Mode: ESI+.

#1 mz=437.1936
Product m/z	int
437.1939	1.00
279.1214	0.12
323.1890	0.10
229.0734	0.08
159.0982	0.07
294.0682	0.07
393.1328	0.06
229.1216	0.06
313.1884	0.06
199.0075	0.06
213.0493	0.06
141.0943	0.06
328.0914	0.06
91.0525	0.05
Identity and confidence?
Tentative composition C24H30NaO6+. This ion alone may not settle the call. Eluted at 225 s.

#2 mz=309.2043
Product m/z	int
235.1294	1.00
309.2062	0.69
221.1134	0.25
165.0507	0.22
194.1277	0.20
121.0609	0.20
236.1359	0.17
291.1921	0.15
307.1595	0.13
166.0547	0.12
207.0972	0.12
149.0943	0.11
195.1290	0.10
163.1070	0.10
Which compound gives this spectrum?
Ion C16H30NaO4+, likely [M+Na]+ of C16H30O4; structure open. A better scan would help confirm this. Eluted at 283 s.
Annotated peaks: 309.2062 = C16H30NaO4+ precursor | 291.1921 = C16H28NaO3+ (loss of H2O) | 235.1294 = C12H20NaO3+ (loss of C4H10O) | 221.1134 = C11H18NaO3+ (loss of C5H12O) | 207.0972 = C10H16NaO3+ | 165.0507 = C7H10NaO3+ | 121.0609 = C6H10NaO+

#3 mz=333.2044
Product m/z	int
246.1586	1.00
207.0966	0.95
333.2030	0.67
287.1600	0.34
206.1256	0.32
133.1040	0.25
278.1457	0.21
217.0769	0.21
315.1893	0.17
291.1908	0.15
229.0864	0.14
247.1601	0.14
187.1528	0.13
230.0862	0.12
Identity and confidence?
Ion C18H30NaO4+, likely [M+Na]+ of C18H30O4; structure open. A better scan would help confirm this. Eluted at 294 s.
Annotated peaks: 333.2030 = C18H30NaO4+ precursor | 315.1893 = C18H28NaO3+ (loss of H2O) | 291.1908 = C16H28NaO3+ (loss of C2H2O) | 287.1600 = C16H24NaO3+ (loss of C2H6O) | 207.0966 = C10H16NaO3+

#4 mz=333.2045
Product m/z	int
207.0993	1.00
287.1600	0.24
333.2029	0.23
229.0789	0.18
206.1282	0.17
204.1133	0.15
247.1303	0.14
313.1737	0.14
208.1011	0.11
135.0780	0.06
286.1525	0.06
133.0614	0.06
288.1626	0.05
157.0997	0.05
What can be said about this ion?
Ion C18H30NaO4+, likely [M+Na]+ of C18H30O4; structure open. A better scan would help confirm this. Eluted at 300 s.
Annotated peaks: 333.2029 = C18H30NaO4+ precursor | 287.1600 = C16H24NaO3+ (loss of C2H6O) | 135.0780 = C7H12NaO+ | 133.0614 = C7H10NaO+

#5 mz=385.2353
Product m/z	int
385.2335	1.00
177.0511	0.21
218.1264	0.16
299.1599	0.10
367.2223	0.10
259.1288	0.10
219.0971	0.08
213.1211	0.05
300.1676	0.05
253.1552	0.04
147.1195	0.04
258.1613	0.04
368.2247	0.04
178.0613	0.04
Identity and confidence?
Tentative composition C24H33O4+. A better scan would help confirm this. Eluted at 380 s.

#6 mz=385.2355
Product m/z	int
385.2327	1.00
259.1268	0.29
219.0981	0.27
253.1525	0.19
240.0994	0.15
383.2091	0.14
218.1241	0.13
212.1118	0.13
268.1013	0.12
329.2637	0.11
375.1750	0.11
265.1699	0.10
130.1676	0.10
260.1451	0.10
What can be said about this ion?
Tentative composition C24H33O4+. A better scan would help confirm this. Some main peaks are unassigned, so the spectrum may be mixed. Eluted at 381 s.

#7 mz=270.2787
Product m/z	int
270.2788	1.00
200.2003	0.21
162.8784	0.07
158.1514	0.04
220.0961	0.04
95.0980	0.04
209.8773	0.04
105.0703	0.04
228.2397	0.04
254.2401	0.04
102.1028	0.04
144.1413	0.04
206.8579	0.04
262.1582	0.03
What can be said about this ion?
Tentative composition C17H36NO+. Eluted at 449 s.

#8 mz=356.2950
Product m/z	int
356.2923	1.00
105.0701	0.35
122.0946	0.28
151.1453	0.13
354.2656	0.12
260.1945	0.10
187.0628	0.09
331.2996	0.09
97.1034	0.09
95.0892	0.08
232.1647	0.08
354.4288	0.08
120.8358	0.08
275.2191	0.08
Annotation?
Ion formula C24H38NO+; adduct and structure open. Eluted at 486 s.

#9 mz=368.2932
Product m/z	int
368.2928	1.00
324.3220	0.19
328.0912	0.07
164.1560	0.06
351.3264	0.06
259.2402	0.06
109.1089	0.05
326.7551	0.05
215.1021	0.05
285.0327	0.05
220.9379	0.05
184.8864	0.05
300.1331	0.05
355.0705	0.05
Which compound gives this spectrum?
Tentative composition C23H39NNaO+. This ion alone may not settle the call. Eluted at 531 s.

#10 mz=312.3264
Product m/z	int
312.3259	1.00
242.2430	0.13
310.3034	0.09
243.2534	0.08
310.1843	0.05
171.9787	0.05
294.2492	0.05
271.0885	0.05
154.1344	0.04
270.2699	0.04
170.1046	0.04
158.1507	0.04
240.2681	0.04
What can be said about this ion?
Tentative composition C20H42NO+. Eluted at 540 s.

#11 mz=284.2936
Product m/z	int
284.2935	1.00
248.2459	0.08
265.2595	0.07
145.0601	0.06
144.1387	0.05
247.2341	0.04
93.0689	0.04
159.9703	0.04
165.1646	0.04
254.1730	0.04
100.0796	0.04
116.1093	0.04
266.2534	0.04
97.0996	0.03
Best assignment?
Tentative composition C18H38NO+. A better scan would help confirm this. Eluted at 543 s.

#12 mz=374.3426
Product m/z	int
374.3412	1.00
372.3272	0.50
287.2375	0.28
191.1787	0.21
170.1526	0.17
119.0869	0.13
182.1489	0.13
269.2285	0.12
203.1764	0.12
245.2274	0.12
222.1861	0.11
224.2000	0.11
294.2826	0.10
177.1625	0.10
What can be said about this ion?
Tentative composition C25H44NO+. Eluted at 547 s.

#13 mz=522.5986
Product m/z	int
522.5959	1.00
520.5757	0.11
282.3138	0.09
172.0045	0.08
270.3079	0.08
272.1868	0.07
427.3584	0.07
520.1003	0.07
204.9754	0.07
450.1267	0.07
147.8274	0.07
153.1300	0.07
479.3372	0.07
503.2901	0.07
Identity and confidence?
Tentative composition C36H76N+. A better scan would help confirm this. Eluted at 561 s.

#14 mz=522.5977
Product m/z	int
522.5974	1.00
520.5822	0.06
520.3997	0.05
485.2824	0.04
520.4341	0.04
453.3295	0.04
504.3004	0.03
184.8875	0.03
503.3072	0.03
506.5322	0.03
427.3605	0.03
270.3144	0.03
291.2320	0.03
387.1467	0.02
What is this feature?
Tentative composition C36H76N+. Eluted at 592 s.

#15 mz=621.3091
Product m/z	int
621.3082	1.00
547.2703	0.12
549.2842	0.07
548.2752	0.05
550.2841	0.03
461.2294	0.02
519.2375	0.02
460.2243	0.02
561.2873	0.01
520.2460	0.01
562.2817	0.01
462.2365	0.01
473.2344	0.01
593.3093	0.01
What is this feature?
Tentative composition C37H41N4O5+. Eluted at 599 s.
Annotated peaks: 621.3082 = C37H41N4O5+ precursor | 593.3093 = C36H41N4O4+ (loss of CO) | 561.2873 = C35H37N4O3+ (loss of C2H4O2) | 549.2842 = C34H37N4O3+ (loss of C3H4O2) | 547.2703 = C34H35N4O3+ (loss of C3H6O2) | 520.2460 = C34H34NO4+ | 519.2375 = C32H31N4O3+ | 462.2365 = C27H32N3O4+

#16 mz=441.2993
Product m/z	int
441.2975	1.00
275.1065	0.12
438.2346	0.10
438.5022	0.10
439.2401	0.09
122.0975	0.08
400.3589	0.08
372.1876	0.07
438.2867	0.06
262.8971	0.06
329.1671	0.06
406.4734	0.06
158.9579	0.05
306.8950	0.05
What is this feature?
Tentative composition C26H42NaO4+. A better scan would help confirm this. Eluted at 630 s.

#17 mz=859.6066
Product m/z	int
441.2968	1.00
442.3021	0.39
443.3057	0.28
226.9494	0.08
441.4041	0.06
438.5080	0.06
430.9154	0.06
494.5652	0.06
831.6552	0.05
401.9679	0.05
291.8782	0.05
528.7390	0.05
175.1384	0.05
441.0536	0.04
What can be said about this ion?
Ion formula C52H84NaO8+; adduct and structure open. A better scan would help confirm this. Eluted at 633 s.

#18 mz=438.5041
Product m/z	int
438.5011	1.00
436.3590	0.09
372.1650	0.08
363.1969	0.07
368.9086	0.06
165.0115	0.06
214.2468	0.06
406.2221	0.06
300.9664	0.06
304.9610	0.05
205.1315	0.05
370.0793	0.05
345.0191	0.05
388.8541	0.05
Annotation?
Tentative composition C30H64N+. A better scan would help confirm this. Eluted at 637 s.

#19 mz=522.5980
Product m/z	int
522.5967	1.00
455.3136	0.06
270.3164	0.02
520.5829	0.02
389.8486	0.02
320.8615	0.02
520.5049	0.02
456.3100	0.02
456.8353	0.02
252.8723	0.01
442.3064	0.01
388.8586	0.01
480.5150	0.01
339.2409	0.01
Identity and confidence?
Tentative composition C36H76N+. A better scan would help confirm this. Eluted at 657 s.

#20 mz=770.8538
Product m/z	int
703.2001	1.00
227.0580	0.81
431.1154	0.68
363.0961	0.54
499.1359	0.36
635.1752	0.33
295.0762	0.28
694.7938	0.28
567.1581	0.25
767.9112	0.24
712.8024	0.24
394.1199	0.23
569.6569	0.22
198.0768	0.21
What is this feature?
Likely salt cluster ion: C11H7O18F6Na10+. A better scan would help confirm this. Eluted at 669 s.

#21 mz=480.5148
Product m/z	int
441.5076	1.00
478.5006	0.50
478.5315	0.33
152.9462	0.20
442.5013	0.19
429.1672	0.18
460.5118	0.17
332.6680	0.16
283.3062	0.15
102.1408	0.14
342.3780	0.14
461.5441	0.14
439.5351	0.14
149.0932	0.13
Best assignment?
Tentative composition C32H66NO+. A better scan would help confirm this. Eluted at 670 s.

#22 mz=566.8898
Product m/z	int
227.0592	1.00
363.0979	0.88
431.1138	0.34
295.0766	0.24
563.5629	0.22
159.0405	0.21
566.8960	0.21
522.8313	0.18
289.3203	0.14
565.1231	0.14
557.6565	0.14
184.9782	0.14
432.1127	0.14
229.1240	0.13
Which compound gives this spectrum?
Likely inorganic or metal-containing ion. A better scan would help confirm this. Eluted at 671 s.

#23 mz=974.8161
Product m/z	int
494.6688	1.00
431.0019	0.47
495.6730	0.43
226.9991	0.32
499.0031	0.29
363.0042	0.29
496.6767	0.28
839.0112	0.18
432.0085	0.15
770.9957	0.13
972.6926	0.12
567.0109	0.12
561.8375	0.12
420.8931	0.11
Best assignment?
Tentative composition C63H108NO6+. Some main peaks are unassigned, so the spectrum may be mixed. Eluted at 679 s.

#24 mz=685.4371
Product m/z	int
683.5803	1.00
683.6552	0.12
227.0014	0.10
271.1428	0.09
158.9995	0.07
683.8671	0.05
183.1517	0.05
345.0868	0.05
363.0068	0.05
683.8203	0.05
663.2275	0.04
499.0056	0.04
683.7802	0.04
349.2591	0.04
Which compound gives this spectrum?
Tentative composition C42H63NaO4P+. This ion alone may not settle the call. Eluted at 702 s.

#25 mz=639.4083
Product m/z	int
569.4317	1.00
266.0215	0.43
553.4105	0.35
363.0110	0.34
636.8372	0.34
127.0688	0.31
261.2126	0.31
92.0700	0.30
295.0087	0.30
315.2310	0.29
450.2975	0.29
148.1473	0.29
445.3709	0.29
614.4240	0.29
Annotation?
Tentative composition C33H60NaO10+. A better scan would help confirm this. Eluted at 702 s.

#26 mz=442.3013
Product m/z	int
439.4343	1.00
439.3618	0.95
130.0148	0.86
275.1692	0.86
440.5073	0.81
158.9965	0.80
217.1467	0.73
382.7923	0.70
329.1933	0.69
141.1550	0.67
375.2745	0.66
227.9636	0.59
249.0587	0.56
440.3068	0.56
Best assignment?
Tentative composition C26H42NaO4+. The selected precursor is its M+1 isotope peak. Eluted at 703 s.

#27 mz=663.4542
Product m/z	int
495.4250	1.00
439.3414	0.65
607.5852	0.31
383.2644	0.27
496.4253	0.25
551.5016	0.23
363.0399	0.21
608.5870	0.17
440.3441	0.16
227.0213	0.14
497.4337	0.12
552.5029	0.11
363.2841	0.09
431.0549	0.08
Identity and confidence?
Tentative composition C42H64O4P+. A better scan would help confirm this. Some main peaks are unassigned, so the spectrum may be mixed. Eluted at 705 s.

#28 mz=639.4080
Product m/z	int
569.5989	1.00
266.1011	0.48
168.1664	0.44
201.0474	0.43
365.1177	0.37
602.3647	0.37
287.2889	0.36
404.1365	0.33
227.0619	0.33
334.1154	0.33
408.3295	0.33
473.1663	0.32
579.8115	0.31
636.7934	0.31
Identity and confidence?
Tentative composition C33H60NaO10+. A better scan would help confirm this. Eluted at 707 s.

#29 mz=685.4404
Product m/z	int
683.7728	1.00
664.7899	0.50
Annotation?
Tentative composition C42H63NaO4P+. This ion alone may not settle the call. Eluted at 708 s.

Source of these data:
Organism or sample type: Cyanobacteria
Mass spectrometer: maXis
Preparation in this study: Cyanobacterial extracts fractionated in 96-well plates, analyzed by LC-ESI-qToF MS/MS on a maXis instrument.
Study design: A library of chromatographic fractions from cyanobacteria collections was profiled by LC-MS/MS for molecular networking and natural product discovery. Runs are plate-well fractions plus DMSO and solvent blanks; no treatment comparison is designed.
Run details: method: LC-ESI-qToF MS/MS, maXis
Data set: Cyanobacteria
